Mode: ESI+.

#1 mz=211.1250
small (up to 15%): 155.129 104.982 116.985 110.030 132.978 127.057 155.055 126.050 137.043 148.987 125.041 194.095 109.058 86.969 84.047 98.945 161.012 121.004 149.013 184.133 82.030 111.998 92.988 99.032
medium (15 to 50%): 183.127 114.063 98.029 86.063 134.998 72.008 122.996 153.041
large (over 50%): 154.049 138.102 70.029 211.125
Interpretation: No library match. Formula: undetermined. RT 1.3 min.

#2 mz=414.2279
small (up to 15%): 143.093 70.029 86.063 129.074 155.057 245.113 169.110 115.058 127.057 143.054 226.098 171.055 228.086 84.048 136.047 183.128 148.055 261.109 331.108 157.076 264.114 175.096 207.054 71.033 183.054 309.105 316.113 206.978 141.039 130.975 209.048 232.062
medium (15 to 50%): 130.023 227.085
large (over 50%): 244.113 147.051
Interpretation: Reads as magnesium adduct ion (MgC18H36N3O4S+). RT 1.3 min.

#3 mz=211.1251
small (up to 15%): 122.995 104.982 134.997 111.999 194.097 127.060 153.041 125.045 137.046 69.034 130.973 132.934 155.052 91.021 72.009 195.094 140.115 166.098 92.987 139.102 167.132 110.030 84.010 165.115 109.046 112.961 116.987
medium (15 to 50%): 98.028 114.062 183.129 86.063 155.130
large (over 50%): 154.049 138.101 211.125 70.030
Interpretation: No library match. Formula: undetermined. Mass differences fit CO to 183.129. RT 1.3 min.

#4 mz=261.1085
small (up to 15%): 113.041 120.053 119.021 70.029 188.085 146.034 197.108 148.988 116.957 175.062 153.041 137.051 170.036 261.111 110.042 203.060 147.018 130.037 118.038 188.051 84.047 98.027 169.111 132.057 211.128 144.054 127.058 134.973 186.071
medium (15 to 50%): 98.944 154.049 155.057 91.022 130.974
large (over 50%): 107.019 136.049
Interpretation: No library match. Formula: undetermined. Low-mass fragments fit 154.049 C7H8NO3+, 70.029 C3H4NO+. RT 1.3 min.

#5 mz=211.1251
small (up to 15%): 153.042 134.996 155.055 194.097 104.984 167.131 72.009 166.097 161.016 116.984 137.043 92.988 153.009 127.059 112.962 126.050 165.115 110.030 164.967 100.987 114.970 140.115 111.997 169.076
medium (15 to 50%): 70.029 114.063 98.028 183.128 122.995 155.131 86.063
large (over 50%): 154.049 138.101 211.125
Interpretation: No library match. Formula: undetermined. Mass differences fit NH3 to 194.097. RT 1.3 min.

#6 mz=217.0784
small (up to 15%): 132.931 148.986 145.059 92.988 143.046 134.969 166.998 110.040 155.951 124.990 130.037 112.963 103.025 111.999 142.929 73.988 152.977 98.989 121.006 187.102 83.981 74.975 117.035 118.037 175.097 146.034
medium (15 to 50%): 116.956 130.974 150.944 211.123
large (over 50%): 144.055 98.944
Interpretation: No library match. Formula: undetermined. RT 1.4 min.

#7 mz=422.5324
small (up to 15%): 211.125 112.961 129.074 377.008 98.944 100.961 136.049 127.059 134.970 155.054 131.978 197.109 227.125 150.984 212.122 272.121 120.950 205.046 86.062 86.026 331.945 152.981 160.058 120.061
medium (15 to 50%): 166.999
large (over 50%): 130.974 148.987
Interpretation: Reads as inorganic or metal-containing ion. RT 1.4 min.

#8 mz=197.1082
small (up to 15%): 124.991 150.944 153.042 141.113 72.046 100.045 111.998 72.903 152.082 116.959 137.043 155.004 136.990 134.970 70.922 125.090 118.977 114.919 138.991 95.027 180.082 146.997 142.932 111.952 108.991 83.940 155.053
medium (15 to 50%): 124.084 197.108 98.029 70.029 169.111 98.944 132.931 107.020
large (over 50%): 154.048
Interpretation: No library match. Formula: undetermined. RT 1.4 min.

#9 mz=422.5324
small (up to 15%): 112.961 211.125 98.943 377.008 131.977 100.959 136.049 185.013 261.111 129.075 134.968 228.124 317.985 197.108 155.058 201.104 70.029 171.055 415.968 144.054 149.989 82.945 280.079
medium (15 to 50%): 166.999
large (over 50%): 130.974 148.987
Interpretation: Reads as inorganic or metal-containing ion. RT 1.4 min.

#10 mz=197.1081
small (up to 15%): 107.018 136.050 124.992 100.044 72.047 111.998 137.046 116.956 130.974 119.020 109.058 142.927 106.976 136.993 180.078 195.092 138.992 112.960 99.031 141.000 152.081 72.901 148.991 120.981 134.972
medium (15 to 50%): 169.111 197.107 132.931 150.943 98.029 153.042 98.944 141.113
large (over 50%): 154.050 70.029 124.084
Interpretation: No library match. Formula: undetermined. RT 1.4 min.

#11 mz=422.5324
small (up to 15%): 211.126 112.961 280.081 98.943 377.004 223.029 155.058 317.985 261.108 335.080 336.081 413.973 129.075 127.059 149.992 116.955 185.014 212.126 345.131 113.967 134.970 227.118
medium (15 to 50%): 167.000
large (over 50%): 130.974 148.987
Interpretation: Reads as inorganic or metal-containing ion. RT 1.5 min.

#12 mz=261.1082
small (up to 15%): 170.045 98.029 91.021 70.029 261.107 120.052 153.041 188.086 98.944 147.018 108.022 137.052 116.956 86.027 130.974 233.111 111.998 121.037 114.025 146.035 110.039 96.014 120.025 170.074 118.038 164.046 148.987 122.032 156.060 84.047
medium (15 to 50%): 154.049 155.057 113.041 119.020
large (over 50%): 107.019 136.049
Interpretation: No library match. Formula: undetermined. Mass differences fit C3H9NO2 to 170.045. Low-mass fragments fit 170.045 C7H8NO4+. RT 1.5 min.

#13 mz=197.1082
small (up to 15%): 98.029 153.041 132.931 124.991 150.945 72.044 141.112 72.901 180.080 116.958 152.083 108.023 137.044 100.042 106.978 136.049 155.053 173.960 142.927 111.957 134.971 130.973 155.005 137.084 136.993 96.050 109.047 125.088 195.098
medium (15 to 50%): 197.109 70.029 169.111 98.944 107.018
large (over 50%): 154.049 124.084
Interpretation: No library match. Formula: undetermined. RT 1.5 min.

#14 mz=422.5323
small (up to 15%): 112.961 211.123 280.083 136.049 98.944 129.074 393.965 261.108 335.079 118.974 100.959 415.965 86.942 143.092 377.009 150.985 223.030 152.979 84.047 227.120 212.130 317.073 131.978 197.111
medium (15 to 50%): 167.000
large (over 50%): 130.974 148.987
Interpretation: Reads as inorganic or metal-containing ion. RT 1.5 min.

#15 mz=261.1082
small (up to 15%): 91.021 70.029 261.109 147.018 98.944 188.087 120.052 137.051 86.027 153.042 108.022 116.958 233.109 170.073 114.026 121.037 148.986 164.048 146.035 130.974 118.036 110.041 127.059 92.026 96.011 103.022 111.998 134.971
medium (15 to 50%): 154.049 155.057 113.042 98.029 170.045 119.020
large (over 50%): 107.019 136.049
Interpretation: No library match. Formula: undetermined. Mass differences fit C3H9NO2 to 170.045. Low-mass fragments fit 170.045 C7H8NO4+, 70.029 C3H4NO+. RT 1.6 min.

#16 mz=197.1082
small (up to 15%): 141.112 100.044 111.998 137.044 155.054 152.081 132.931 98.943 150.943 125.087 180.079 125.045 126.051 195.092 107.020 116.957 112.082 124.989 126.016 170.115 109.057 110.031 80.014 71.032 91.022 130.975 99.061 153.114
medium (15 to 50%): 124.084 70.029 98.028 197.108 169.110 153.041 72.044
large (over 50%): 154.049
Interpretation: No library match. Formula: undetermined. RT 1.6 min.

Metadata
Source: Staphylococcus sp.
MS platform: impact HD
Material: culture extract of skin isolate
Extract: SPE HLB, 100% MeOH elution
Medium: TSB
Setting: human skin isolate
Title: Human Skin Microbiome Isolates
